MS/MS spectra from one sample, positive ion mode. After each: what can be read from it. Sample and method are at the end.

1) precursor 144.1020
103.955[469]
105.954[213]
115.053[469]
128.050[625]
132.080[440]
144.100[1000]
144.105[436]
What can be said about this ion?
Best ion formula, uncertain: C7H14NO2+. Elutes at 9.6 min. CE 15.

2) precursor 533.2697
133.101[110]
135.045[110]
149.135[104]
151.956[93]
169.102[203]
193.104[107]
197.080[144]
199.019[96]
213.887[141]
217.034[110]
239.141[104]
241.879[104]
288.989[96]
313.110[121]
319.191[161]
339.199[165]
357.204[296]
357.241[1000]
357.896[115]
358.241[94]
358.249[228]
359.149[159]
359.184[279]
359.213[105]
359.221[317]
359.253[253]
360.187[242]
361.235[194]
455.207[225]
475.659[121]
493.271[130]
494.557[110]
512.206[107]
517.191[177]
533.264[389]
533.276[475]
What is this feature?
Best ion formula, uncertain: C27H42NaO9+. This spectrum alone may not be enough to confirm it. Estimated probability 0.56. Elutes at 6.9 min. CE 15.
Peak assignments: 533.276 C27H42NaO9+ precursor; 359.253 C21H36NaO3+ (C6H6O6 lost); 359.149 C18H24NaO6+ (C9H18O3 lost); 357.241 C21H34NaO3+ (C6H8O6 lost); 339.199 C15H31O8+ (C12H11NaO lost); 239.141 C15H20NaO+; 217.034 C8H9O7+; 197.080 C10H13O4+; 169.102 C13H13+; 135.045 C8H7O2+; 133.101 C10H13+

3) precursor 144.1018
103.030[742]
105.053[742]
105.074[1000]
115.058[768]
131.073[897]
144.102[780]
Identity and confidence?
Composition C7H14NO2+; not identified further. Much of the strong signal is not assigned to this ion. Elutes at 10.4 min. CE 15.

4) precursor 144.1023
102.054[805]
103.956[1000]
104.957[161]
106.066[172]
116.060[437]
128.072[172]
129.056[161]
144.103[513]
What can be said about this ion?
Best ion formula, uncertain: C7H14NO2+. This scan alone may not settle the call. Elutes at 10.1 min. CE 15.

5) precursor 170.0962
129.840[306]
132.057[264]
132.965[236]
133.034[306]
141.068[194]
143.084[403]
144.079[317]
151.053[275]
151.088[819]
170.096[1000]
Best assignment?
Best ion formula, uncertain: C12H12N+. This scan alone may not settle the call. Much of the strong signal is not assigned to this ion. Elutes at 10.5 min. CE 15.

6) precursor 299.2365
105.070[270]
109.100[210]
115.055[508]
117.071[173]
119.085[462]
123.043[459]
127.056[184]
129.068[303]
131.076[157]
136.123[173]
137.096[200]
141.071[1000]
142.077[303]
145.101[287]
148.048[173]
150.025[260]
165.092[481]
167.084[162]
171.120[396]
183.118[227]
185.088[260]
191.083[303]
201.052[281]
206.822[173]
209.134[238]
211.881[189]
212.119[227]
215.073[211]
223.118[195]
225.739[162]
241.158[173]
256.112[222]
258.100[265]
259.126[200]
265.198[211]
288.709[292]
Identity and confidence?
By mass alone: 141.071 C11H9+, 117.071 C9H9+, 115.055 C9H7+, 105.070 C8H9+. Elutes at 6.9 min. CE 15.

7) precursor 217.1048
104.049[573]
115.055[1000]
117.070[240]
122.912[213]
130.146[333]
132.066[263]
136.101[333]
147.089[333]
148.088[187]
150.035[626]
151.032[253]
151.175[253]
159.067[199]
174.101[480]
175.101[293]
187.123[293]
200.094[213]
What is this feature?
By mass alone: 115.055 C9H7+. The spectrum may be mixed. Elutes at 10.0 min. CE 15.

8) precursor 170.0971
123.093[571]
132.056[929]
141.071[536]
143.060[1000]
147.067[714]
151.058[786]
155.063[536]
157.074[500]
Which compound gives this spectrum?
Best ion formula, uncertain: C12H12N+. This scan alone may not settle the call. Much of the strong signal is not assigned to this ion. Elutes at 8.2 min. CE 15.

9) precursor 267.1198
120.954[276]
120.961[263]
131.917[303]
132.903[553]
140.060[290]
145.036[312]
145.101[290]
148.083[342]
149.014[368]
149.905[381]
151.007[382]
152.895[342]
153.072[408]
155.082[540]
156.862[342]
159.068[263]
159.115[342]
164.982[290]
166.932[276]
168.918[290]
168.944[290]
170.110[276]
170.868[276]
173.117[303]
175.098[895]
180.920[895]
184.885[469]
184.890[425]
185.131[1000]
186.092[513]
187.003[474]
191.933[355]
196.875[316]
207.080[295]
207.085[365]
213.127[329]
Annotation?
Unassigned. Elutes at 4.9 min. CE 15.

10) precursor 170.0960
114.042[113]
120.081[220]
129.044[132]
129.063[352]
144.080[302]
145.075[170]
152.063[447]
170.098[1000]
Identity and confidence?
Best ion formula, uncertain: C12H12N+. Estimated probability 0.57. Elutes at 9.3 min. CE 15.
Peak assignments: 170.098 C12H12N+ precursor; 144.080 C10H10N+ (C2H2 lost); 120.081 C8H10N+ (C4H2 lost)

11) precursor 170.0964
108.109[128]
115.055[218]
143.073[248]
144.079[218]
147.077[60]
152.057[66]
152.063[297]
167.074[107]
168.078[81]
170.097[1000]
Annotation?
Best ion formula, uncertain: C12H12N+. Estimated probability 0.73. Elutes at 10.1 min. CE 15.
Peak assignments: 170.097 C12H12N+ precursor; 115.055 C9H7+ (C3H5N lost)

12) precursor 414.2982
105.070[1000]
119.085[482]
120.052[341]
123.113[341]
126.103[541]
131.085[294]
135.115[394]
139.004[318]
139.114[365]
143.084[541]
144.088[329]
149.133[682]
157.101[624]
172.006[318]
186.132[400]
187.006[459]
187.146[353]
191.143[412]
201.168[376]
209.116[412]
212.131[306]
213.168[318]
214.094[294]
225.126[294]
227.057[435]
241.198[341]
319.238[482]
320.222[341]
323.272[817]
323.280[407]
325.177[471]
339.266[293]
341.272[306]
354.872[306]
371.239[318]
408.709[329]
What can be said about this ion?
Composition C26H40NO3+; not identified further. This scan alone may not settle the call. Elutes at 7.3 min. CE 15.

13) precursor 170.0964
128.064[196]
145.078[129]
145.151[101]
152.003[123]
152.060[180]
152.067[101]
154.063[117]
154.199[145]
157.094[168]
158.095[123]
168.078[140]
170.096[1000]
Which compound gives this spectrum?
Best ion formula, uncertain: C12H12N+. Much of the strong signal is not assigned to this ion. Elutes at 9.6 min. CE 15.

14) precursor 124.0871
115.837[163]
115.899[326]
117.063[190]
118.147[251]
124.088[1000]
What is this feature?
Best ion formula, uncertain: C6H10N3+. This scan alone may not settle the call. Elutes at 10.1 min. CE 15.

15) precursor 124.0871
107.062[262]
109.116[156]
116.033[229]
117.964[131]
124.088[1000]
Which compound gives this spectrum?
Composition C6H10N3+; not identified further. This scan alone may not settle the call. Elutes at 10.3 min. CE 15.

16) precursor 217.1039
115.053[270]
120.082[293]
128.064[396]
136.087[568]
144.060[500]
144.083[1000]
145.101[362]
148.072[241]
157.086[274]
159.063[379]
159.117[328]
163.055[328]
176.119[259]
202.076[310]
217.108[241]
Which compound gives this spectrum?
By mass alone: 159.117 C12H15+, 145.101 C11H13+. The spectrum may be mixed. Elutes at 9.7 min. CE 15.

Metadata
MS platform: Waters SYNAPT G2-S
